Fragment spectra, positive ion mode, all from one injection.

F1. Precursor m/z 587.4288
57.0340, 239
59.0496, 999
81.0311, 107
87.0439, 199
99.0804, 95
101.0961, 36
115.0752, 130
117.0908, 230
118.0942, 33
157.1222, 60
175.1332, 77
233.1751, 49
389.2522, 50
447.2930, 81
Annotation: Low-mass fragments fit 157.1222 C9H17O2+, 117.0908 C6H13O2+, 115.0752 C6H11O2+, 99.0804 C6H11O+, 87.0439 C4H7O2+, 59.0496 C3H7O+, 57.0340 C3H5O+. Tentative formulas, best first: C36H59O6+, score 0.24. It comes off at 10.0 min.

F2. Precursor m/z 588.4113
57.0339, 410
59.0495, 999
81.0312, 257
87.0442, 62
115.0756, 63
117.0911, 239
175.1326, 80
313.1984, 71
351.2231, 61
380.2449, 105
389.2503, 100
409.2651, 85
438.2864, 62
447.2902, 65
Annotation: Low-mass fragments fit 117.0911 C6H13O2+, 115.0756 C6H11O2+, 87.0442 C4H7O2+, 59.0495 C3H7O+, 57.0339 C3H5O+. It comes off at 10.0 min.

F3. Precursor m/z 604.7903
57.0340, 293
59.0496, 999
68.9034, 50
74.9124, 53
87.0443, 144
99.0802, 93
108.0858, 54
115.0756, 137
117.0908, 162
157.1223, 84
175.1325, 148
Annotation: Low-mass fragments fit 157.1223 C9H17O2+, 117.0908 C6H13O2+, 115.0756 C6H11O2+, 99.0802 C6H11O+, 87.0443 C4H7O2+, 59.0496 C3H7O+, 57.0340 C3H5O+. It comes off at 10.1 min.

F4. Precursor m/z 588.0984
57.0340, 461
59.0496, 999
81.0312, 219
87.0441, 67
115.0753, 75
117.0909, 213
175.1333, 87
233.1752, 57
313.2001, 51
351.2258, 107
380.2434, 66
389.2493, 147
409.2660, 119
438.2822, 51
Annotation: Low-mass fragments fit 117.0909 C6H13O2+, 115.0753 C6H11O2+, 87.0441 C4H7O2+, 59.0496 C3H7O+, 57.0340 C3H5O+. It comes off at 10.0 min.

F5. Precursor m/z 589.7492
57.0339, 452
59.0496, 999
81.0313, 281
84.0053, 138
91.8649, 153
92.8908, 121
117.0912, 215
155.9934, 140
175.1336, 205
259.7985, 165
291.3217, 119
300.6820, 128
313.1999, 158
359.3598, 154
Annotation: Low-mass fragments fit 117.0912 C6H13O2+, 59.0496 C3H7O+, 57.0339 C3H5O+. It comes off at 10.0 min.

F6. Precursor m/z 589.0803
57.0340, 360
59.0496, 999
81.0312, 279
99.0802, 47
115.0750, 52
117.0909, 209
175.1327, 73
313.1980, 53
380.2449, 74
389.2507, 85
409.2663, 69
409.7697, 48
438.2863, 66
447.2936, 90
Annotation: Low-mass fragments fit 117.0909 C6H13O2+, 115.0750 C6H11O2+, 59.0496 C3H7O+, 57.0340 C3H5O+. Tentative formulas, best first: C24H22NaO16+, score 0.49. It comes off at 10.0 min.

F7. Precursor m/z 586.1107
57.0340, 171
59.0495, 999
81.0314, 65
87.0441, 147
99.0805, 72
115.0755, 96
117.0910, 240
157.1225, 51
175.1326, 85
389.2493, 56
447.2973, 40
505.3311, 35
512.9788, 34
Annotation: Low-mass fragments fit 157.1225 C9H17O2+, 117.0910 C6H13O2+, 115.0755 C6H11O2+, 99.0805 C6H11O+, 87.0441 C4H7O2+, 59.0495 C3H7O+, 57.0340 C3H5O+. Tentative formulas, best first: C16H28NO22+, score 0.28; C32H21NNaO9+, score 0.10. It comes off at 10.0 min.

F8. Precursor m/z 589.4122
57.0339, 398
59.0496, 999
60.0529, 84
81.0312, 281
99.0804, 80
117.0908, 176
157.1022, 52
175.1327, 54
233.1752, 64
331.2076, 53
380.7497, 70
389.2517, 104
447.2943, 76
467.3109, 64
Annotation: Low-mass fragments fit 117.0908 C6H13O2+, 99.0804 C6H11O+, 59.0496 C3H7O+, 57.0339 C3H5O+. It comes off at 10.0 min.

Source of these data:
Source given for the study: environmental samples
Instrument: Q Exactive
Run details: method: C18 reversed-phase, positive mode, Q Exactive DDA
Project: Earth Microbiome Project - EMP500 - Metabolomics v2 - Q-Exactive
Keywords: Earth Microbiome Project, Sequencing, Soil, Sediment, Animal, Water
